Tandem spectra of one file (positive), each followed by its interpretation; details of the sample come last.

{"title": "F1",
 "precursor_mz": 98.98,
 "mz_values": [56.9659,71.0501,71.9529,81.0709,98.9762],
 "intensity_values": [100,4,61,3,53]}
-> Likely inorganic or metal-containing ion. Retention 39.6 min.

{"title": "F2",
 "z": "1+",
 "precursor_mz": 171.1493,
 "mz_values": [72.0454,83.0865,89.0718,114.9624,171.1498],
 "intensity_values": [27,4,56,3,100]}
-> By mass alone: 89.0718 C3H9N2O+, 83.0865 C6H11+. No formula scored well. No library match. Retention 39.7 min.

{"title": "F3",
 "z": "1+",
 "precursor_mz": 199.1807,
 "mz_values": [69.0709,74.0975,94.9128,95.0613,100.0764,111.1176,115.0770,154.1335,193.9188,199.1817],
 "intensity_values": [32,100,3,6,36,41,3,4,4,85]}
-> By mass alone: 111.1176 C8H15+, 100.0764 C5H10NO+. No formula scored well. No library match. Retention 39.5 min.

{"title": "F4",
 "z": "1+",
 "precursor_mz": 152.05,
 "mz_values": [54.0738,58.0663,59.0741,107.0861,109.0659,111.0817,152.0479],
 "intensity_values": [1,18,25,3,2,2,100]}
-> No formula scored well. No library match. Retention 39.4 min.

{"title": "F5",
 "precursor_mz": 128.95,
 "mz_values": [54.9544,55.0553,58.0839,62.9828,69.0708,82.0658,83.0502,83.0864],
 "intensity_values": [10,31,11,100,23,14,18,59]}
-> No formula scored well. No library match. Retention 39.7 min.

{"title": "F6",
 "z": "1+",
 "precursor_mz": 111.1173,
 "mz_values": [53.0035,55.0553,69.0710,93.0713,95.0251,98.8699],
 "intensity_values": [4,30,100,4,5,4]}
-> No formula scored well. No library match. Retention 39.4 min.

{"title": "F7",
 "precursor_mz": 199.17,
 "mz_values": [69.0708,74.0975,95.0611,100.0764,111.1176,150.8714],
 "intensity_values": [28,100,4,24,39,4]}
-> By mass alone: 111.1176 C8H15+, 69.0708 C5H9+. No formula scored well. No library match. Retention 39.7 min.

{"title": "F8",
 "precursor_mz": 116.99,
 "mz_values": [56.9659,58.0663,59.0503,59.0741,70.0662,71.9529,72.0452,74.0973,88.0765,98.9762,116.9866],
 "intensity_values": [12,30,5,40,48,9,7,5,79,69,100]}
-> No formula scored well. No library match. Retention 39.7 min.

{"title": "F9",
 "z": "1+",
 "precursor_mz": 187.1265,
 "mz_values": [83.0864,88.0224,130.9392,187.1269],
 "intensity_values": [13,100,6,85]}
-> By mass alone: 83.0864 C6H11+. No formula scored well. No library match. Retention 39.8 min.

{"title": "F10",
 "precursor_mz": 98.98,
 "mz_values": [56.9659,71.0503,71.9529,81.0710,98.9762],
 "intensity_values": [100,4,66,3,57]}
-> Likely inorganic or metal-containing ion. Retention 39.5 min.

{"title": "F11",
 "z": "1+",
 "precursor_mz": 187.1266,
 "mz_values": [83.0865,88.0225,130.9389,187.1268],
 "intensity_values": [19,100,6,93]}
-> By mass alone: 83.0865 C6H11+. No formula scored well. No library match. Retention 39.6 min.

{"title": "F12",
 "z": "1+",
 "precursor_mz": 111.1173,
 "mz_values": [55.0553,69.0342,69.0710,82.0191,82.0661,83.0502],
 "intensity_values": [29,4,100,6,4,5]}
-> No formula scored well. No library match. Retention 39.6 min.

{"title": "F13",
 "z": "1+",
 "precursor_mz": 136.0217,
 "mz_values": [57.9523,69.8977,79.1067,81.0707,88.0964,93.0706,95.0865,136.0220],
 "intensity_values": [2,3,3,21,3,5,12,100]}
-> No formula scored well. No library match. Retention 39.8 min.

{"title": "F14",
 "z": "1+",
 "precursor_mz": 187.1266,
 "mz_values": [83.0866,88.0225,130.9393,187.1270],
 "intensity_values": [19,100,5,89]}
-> No formula scored well. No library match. Retention 39.4 min.

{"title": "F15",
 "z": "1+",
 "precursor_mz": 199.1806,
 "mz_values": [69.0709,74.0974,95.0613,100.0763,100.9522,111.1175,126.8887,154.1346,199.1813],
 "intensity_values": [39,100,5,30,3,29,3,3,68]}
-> By mass alone: 111.1175 C8H15+, 100.0763 C5H10NO+. No formula scored well. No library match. Retention 39.6 min.

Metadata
Organism: Solirubrobacter_sp
Acquired on: Q Exactive
Preparation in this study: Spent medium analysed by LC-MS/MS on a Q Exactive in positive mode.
This injection: material: spent medium; treatment: bacterial isolate incubation in plant exudates; method: Q Exactive, positive mode, LC-MS/MS; strain: URHD0082
Study: Avena isolates exudates uptake
Repository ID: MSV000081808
